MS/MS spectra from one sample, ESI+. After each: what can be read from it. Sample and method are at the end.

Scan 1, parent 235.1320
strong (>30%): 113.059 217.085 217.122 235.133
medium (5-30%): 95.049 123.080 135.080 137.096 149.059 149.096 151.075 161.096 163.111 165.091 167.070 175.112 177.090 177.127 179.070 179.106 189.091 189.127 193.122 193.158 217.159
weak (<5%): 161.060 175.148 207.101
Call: Small ions: 163.111 C11H15O+, 149.096 C10H13O+, 137.096 C9H13O+, 135.080 C9H11O+, 123.080 C8H11O+, 113.059 C6H9O2+. Elutes at 3.7 min.

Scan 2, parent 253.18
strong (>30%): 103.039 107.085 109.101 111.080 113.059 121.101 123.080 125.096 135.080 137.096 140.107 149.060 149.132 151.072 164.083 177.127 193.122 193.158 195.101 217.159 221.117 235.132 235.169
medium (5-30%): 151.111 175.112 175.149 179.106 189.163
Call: Small ions: 149.132 C11H17+, 137.096 C9H13O+, 135.080 C9H11O+, 125.096 C8H13O+, 123.080 C8H11O+, 121.101 C9H13+, 113.059 C6H9O2+, 111.080 C7H11O+, 109.101 C8H13+, 107.085 C8H11+, 103.039 C4H7O3+. Elutes at 3.7 min.

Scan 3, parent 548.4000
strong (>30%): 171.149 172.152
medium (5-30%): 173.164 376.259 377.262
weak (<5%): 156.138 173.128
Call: Small ions: 173.164 C9H21N2O+, 171.149 C9H19N2O+. Elutes at 3.8 min.

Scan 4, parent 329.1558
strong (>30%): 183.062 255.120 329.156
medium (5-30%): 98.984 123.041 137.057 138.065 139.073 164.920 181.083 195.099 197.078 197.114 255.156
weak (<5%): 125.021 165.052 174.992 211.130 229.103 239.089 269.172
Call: Not annotated. Elutes at 3.8 min.

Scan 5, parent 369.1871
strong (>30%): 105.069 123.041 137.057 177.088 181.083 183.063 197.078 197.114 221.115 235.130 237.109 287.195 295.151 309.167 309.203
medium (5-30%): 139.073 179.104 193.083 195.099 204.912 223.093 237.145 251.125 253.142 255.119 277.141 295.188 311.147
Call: Small ions: 105.069 C8H9+. Elutes at 3.8 min.

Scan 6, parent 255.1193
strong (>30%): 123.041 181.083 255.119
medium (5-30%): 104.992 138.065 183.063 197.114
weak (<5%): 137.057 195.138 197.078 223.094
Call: Not annotated. Elutes at 3.9 min.

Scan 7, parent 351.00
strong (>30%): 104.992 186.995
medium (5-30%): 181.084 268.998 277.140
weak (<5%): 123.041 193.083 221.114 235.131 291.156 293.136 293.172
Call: Reads as salt cluster ion (C8H12O8Na5+). Elutes at 3.9 min.

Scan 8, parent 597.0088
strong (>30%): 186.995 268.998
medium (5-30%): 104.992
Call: Reads as salt cluster ion (C14H21O14Na8+). Elutes at 3.9 min.

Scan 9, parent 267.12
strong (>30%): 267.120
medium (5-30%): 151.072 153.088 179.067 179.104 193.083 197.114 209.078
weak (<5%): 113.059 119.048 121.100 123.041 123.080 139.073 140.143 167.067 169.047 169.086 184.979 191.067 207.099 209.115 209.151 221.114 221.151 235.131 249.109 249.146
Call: Small ions: 169.086 C9H13O3+, 123.080 C8H11O+. Elutes at 3.9 min.

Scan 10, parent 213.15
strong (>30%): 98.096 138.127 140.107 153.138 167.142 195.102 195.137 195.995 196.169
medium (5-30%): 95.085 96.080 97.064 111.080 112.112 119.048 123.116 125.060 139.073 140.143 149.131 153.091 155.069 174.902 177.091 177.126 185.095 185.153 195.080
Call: Small ions: 153.091 C9H13O2+, 138.127 C9H16N+, 125.060 C7H9O2+, 111.080 C7H11O+. Elutes at 4.2 min.

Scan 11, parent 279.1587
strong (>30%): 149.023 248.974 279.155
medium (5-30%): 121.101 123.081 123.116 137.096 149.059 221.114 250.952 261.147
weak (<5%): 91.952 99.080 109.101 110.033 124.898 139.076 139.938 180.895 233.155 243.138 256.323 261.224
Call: Small ions: 137.096 C9H13O+, 123.116 C9H15+, 123.081 C8H11O+, 121.101 C9H13+. Elutes at 4.3 min.

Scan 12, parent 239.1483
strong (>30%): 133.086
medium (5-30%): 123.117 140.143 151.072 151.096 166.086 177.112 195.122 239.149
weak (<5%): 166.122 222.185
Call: Small ions: 140.143 C9H18N+, 133.086 C6H13O3+. Elutes at 4.4 min.

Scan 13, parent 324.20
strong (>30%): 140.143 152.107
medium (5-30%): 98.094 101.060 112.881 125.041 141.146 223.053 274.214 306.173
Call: Small ions: 152.107 C9H14NO+, 140.143 C9H18N+, 101.060 C5H9O2+. Elutes at 4.6 min.

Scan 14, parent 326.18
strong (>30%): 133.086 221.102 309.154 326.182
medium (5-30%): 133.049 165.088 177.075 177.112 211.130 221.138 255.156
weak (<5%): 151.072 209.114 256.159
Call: Small ions: 133.086 C6H13O3+. Elutes at 4.6 min.

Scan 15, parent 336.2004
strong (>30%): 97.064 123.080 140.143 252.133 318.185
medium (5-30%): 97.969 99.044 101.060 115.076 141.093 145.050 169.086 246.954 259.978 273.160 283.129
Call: Small ions: 140.143 C9H18N+, 123.080 C8H11O+, 115.076 C6H11O2+, 101.060 C5H9O2+, 99.044 C5H7O2+. Elutes at 4.7 min.

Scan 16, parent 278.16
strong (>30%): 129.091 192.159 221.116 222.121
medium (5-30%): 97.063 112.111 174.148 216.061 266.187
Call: Small ions: 174.148 C9H20NO2+, 129.091 C7H13O2+. Elutes at 4.7 min.

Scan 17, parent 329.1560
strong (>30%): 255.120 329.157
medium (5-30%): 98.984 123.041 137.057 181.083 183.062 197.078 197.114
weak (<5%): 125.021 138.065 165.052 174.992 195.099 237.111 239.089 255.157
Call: Small ions: 138.065 C6H8N3O+. Elutes at 4.8 min.

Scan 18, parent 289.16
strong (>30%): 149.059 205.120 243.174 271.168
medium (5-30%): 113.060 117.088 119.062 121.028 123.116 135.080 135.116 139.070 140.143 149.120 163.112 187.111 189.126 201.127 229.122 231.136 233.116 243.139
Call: Small ions: 135.116 C10H15+, 123.116 C9H15+. Elutes at 4.9 min.

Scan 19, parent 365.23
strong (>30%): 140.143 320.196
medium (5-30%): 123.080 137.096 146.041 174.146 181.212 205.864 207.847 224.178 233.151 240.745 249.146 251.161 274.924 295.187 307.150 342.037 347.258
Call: Small ions: 140.143 C9H18N+, 137.096 C9H13O+, 123.080 C8H11O+. Elutes at 4.9 min.

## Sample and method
Organism: Homo sapiens
Instrument: LTQ Orbitrap Velos
Time: 36 h
Material: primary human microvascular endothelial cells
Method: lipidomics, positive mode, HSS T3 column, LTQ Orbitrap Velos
Extract: MPLEx chloroform phase (lipids)
Treatment: icMERS-CoV infection
Project: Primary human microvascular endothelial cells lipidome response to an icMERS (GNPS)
Keywords: omics, lipidomics, MERS-CoV
